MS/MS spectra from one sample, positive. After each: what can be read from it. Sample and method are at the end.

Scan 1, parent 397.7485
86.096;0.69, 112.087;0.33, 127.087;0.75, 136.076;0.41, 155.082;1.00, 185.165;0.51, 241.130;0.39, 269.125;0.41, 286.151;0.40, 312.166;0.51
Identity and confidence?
Small ions: 155.082 C7H11N2O2+, 136.076 C8H10NO+, 127.087 C6H11N2O+, 112.087 C5H10N3+, 86.096 C5H12N+. No confident formula. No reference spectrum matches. tR 3.4 min.

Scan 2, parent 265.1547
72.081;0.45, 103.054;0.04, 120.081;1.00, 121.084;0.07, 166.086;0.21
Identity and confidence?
Likely formula C14H20N2O3 ([M+H]+, ion C14H21N2O3+). Likely class: Carboxylic acids and derivatives. Estimated probability 1.00. tR 2.3 min.
Peaks: 72.081 C4H10N+; 103.054 C8H7+; 120.081 C8H10N+; 166.086 C9H12NO2+
Possible structures for C14H20N2O3 [M+H]+ (probability): Valylphenylalanine, CC(C)C(N)C(=O)NC(Cc1ccccc1)C(=O)O, p=10%; none of these, p=90%

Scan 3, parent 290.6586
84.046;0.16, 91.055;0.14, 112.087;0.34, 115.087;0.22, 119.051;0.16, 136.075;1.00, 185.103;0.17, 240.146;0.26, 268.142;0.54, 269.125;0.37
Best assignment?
No confident formula. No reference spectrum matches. tR 2.8 min.

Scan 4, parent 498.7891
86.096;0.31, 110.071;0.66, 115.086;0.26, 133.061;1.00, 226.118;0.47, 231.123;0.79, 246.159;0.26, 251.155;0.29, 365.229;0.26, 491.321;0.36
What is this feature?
Small ions: 115.086 C5H11N2O+, 110.071 C5H8N3+, 86.096 C5H12N+. No confident formula. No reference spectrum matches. tR 3.2 min.

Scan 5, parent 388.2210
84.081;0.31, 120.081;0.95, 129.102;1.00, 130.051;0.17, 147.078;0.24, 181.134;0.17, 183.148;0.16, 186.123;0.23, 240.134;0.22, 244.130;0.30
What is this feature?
Small ions: 129.102 C6H13N2O+, 120.081 C8H10N+, 84.081 C5H10N+. No confident formula. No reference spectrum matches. tR 3.4 min.

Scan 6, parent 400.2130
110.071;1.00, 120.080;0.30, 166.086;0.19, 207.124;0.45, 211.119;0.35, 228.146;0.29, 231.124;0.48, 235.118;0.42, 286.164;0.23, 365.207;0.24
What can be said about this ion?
Small ions: 120.080 C8H10N+, 110.071 C5H8N3+. No confident formula. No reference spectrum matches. tR 3.1 min.

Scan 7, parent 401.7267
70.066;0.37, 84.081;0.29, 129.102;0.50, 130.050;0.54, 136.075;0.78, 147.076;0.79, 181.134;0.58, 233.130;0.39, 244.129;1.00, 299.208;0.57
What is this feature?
Small ions: 130.050 C5H8NO3+, 84.081 C5H10N+. No confident formula. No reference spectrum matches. tR 3.0 min.

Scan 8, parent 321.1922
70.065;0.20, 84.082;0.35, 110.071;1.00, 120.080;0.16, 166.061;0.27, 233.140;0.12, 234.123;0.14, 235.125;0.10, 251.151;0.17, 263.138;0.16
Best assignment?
Likely formula C16H24N4O3 ([M+H]+, ion C16H25N4O3+). This scan alone may not settle the call. Estimated probability 0.70. tR 3.0 min.
Peaks: 70.065 C4H8N+; 84.082 C5H10N+; 110.071 C5H8N3+; 120.080 C8H10N+; 166.061 C7H8N3O2+; 233.140 C12H17N4O+; 234.123 C12H16N3O2+; 251.151 C12H19N4O2+; 263.138 C14H19N2O3+
Possible structures for C16H24N4O3 [M+H]+ (probability): CN=C(N)NCCCCNC(=O)C=Cc1ccc(O)c(OC)c1 (in silico), p=13%; none of these, p=87%

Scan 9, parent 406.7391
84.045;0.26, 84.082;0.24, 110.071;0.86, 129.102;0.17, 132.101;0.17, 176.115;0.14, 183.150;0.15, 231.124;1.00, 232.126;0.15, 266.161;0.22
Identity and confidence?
Small ions: 110.071 C5H8N3+, 84.045 C4H6NO+. No confident formula. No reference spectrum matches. tR 3.4 min.

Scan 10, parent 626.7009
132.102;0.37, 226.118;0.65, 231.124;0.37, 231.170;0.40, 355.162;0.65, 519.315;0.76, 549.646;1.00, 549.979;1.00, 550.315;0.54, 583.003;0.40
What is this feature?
Small ions: 132.102 C6H14NO2+. No confident formula. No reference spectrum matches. tR 3.2 min.

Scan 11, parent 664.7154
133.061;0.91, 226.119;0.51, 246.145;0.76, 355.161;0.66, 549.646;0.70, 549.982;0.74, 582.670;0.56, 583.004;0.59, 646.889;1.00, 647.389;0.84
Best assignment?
No confident formula. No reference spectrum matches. tR 3.2 min.

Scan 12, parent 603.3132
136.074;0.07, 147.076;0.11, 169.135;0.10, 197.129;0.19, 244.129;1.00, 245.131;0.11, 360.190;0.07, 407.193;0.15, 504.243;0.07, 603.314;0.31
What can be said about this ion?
[M+H]+ of C29H42N6O8; probably CC(C)C(N)C(=O)N1CCCC1C(=O)NC(Cc1ccc(O)cc1)C(=O)N1CCCC1C(=O)NC(CCC(N)=O)C(=O)O or a near isomer. Estimated probability 0.77. tR 3.1 min.
Peaks: 147.076 C5H11N2O3+; 197.129 C10H17N2O2+; 244.129 C10H18N3O4+; 407.193 C19H27N4O6+; 504.243 C24H34N5O7+; 603.314 C29H43N6O8+ (precursor)
Possible structures for C29H42N6O8 [M+H]+ (probability): CC(C)C(N)C(=O)N1CCCC1C(=O)NC(Cc1ccc(O)cc1)C(=O)N1CCCC1C(=O)NC(CCC(N)=O)C(=O)O, p=77%; none of these, p=23%

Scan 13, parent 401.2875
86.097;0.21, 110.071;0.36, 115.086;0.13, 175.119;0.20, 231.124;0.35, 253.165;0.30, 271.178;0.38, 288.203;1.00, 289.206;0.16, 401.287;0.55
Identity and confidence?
Tentatively leucylisoleucylarginine, CCC(C)C(NC(=O)C(N)CC(C)C)C(=O)NC(CCCN=C(N)N)C(=O)O or a related isomer (C18H36N6O4, [M+H]+). Estimated probability 0.69. tR 3.2 min.
Peaks: 86.097 C5H12N+; 110.071 C5H8N3+; 115.086 C5H11N2O+; 175.119 C6H15N4O2+; 253.165 C12H21N4O2+; 288.203 C12H26N5O3+; 401.287 C18H37N6O4+ (precursor)

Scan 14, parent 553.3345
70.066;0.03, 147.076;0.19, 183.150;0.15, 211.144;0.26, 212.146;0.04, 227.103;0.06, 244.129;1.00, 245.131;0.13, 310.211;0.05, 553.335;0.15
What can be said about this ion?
Tentatively CC(C)CC(N)C(=O)N1CCCC1C(=O)NC(C(=O)N1CCCC1C(=O)NC(CCC(N)=O)C(=O)O)C(C)C or a related isomer (C26H44N6O7, [M+H]+). Estimated probability 0.54. tR 3.4 min.
Peaks: 147.076 C5H11N2O3+; 183.150 C10H19N2O+; 211.144 C11H19N2O2+; 244.129 C10H18N3O4+; 310.211 C16H28N3O3+; 553.335 C26H45N6O7+ (precursor)
Possible structures for C26H44N6O7 [M+H]+ (probability): CC(C)CC(N)C(=O)N1CCCC1C(=O)NC(C(=O)N1CCCC1C(=O)NC(CCC(N)=O)C(=O)O)C(C)C, p=54%; CCC(C)C(N)C(=O)N1CCCC1C(=O)NC(C(=O)N1CCCC1C(=O)NC(CCC(N)=O)C(=O)O)C(C)C (in silico), p=7%; none of these, p=39%

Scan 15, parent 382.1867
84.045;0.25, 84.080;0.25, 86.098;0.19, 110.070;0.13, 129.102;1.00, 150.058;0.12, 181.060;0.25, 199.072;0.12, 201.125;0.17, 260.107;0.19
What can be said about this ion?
Small ions: 129.102 C6H13N2O+, 84.080 C5H10N+, 84.045 C4H6NO+. No confident formula. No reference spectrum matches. tR 2.1 min.

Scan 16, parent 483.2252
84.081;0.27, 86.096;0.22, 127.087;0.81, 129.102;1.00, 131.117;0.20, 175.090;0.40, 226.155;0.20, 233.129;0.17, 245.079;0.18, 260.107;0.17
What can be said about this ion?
Small ions: 129.102 C6H13N2O+, 127.087 C6H11N2O+, 86.096 C5H12N+, 84.081 C5H10N+. No confident formula. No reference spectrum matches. tR 3.4 min.

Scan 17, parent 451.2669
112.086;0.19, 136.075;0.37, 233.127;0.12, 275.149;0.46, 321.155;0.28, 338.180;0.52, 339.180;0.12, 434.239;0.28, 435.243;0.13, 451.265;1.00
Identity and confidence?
Ion formula C21H35N6O5+; adduct and structure open. Likely class: Polypeptides. Estimated probability 0.98. tR 1.7 min.
Peaks: 112.086 C5H10N3+; 233.127 C11H15N5O+•; 275.149 C14H19N4O2+; 321.155 C15H21N4O4+; 339.180 C16H25N3O5+•; 434.239 C21H32N5O5+; 451.265 C21H35N6O5+ (precursor)

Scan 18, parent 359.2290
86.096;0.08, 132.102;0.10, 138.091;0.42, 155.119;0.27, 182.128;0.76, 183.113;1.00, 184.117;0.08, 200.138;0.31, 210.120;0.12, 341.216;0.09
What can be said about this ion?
Tentatively Gln-Val-Leu, CC(C)CC(NC(=O)C(NC(=O)C(N)CCC(N)=O)C(C)C)C(=O)O or a related isomer (C16H30N4O5, [M+H]+). Likely class: Carboxylic acids and derivatives. Estimated probability 0.52. tR 2.5 min.
Peaks: 86.096 C5H12N+; 132.102 C6H14NO2+; 138.091 C8H12NO+; 182.128 C9H16N3O+; 183.113 C9H15N2O2+; 200.138 C9H18N3O2+
Possible structures for C16H30N4O5 [M+H]+ (probability): Gln-Val-Leu, CC(C)CC(NC(=O)C(NC(=O)C(N)CCC(N)=O)C(C)C)C(=O)O, p=37%; Gln-Val-Ile, CCC(C)C(NC(=O)C(NC(=O)C(N)CCC(N)=O)C(C)C)C(=O)O, p=11%; none of these, p=52%

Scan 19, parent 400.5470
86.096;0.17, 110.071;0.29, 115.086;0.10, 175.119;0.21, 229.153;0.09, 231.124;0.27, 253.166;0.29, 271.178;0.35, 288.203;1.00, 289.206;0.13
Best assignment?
Small ions: 115.086 C5H11N2O+, 110.071 C5H8N3+, 86.096 C5H12N+. No confident formula. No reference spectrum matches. tR 3.2 min.

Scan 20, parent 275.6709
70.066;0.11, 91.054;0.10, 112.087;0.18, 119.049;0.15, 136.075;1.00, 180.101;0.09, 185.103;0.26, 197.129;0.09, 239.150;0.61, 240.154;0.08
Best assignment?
No confident formula. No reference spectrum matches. tR 3.2 min.

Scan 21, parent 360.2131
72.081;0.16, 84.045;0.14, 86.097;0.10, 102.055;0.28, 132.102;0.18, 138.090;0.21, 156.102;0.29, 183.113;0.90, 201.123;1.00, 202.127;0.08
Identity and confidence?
Tentatively Glu-Val-Leu, CC(C)CC(NC(=O)C(NC(=O)C(N)CCC(=O)O)C(C)C)C(=O)O or a related isomer (C16H29N3O6, [M+H]+). Estimated probability 0.52. tR 2.8 min.
Peaks: 72.081 C4H10N+; 84.045 C4H6NO+; 86.097 C5H12N+; 102.055 C4H8NO2+; 132.102 C6H14NO2+; 138.090 C8H12NO+; 156.102 C8H14NO2+; 183.113 C9H15N2O2+; 201.123 C9H17N2O3+
Possible structures for C16H29N3O6 [M+H]+ (probability): Glu-Val-Leu, CC(C)CC(NC(=O)C(NC(=O)C(N)CCC(=O)O)C(C)C)C(=O)O, p=32%; Glu-Val-Ile, CCC(C)C(NC(=O)C(NC(=O)C(N)CCC(=O)O)C(C)C)C(=O)O, p=11%; none of these, p=57%

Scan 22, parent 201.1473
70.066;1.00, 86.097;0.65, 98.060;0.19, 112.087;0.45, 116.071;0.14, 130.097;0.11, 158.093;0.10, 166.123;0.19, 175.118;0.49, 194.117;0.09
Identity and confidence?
Small ions: 130.097 C5H12N3O+, 112.087 C5H10N3+. No confident formula. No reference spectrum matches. tR 3.2 min.

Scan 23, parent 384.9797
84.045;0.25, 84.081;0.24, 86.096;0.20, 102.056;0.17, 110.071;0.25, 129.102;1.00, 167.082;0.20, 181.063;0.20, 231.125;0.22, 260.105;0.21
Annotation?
Small ions: 167.082 C8H11N2O2+, 110.071 C5H8N3+, 102.056 C4H8NO2+, 86.096 C5H12N+, 84.081 C5H10N+, 84.045 C4H6NO+. No confident formula. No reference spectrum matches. tR 2.1 min.

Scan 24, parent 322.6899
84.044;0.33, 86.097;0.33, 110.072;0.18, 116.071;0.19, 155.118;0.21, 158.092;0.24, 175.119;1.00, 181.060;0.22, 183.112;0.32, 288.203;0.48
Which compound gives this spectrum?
Small ions: 116.071 C5H10NO2+, 86.097 C5H12N+, 84.044 C4H6NO+. No confident formula. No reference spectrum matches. tR 3.0 min.

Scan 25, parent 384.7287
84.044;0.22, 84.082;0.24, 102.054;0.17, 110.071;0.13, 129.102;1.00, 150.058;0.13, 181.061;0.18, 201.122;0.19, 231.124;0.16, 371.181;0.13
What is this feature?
Small ions: 129.102 C6H13N2O+, 110.071 C5H8N3+, 102.054 C4H8NO2+, 84.082 C5H10N+, 84.044 C4H6NO+. No confident formula. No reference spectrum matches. tR 2.1 min.

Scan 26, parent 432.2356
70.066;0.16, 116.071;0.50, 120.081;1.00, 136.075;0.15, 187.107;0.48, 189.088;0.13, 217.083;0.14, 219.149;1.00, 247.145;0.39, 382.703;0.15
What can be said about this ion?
Small ions: 120.081 C8H10N+, 116.071 C5H10NO2+, 70.066 C4H8N+. No confident formula. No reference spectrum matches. tR 3.4 min.

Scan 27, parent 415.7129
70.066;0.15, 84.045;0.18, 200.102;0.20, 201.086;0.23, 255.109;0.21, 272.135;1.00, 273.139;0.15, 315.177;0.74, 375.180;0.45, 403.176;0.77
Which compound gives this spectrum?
Small ions: 84.045 C4H6NO+, 70.066 C4H8N+. No confident formula. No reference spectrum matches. tR 3.3 min.

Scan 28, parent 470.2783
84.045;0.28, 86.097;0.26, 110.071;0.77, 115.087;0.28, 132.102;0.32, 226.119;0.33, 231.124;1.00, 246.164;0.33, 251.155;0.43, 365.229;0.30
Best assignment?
Small ions: 132.102 C6H14NO2+, 115.087 C5H11N2O+, 110.071 C5H8N3+, 86.097 C5H12N+, 84.045 C4H6NO+. No confident formula. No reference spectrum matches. tR 3.2 min.

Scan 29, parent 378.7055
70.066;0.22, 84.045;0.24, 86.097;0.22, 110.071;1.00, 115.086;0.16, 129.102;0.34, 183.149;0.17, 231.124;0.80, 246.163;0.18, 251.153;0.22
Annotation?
Small ions: 115.086 C5H11N2O+, 110.071 C5H8N3+, 86.097 C5H12N+, 84.045 C4H6NO+, 70.066 C4H8N+. No confident formula. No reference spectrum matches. tR 3.3 min.

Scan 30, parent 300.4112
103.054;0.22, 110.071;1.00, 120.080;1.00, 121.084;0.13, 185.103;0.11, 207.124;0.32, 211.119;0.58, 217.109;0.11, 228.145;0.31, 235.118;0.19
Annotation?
No confident formula. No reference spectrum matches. tR 3.2 min.

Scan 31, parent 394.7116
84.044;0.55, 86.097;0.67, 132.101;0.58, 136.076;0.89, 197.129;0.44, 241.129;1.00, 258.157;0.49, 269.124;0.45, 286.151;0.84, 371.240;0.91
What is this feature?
Small ions: 136.076 C8H10NO+, 86.097 C5H12N+, 84.044 C4H6NO+. No confident formula. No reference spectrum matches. tR 3.4 min.

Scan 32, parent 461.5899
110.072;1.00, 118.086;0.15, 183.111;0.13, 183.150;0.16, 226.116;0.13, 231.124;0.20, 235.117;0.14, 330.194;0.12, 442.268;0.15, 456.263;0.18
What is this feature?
Small ions: 118.086 C5H12NO2+. No confident formula. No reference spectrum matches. tR 3.1 min.

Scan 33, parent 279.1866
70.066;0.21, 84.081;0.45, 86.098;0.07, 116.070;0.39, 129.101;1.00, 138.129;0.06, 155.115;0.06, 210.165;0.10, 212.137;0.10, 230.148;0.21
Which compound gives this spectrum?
Small ions: 84.081 C5H10N+. No confident formula. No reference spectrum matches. tR 3.0 min.

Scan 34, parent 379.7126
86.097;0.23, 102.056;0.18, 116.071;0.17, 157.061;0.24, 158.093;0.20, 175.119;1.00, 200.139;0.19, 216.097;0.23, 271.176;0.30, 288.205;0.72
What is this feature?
Small ions: 157.061 C6H9N2O3+, 116.071 C5H10NO2+, 102.056 C4H8NO2+, 86.097 C5H12N+. No confident formula. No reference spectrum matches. tR 3.1 min.

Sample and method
Source given for the study: food metagenome
Mass spectrometer: maXis
Sample: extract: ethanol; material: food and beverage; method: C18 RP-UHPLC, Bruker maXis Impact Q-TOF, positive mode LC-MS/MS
Dataset: Global Foodomics dataset 3500
Repository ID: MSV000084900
